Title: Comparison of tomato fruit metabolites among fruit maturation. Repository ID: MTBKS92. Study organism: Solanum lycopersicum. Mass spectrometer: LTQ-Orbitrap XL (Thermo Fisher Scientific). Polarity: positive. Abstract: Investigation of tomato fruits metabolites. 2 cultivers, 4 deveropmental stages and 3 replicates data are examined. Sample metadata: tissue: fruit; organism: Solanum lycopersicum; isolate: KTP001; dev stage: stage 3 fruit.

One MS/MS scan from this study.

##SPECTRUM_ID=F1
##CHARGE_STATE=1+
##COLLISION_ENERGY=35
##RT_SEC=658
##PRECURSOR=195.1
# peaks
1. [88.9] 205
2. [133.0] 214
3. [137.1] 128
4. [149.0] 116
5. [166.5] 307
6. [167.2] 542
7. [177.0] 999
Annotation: Ion formula probably C8H11N4O2+. The call may need more than this one scan.
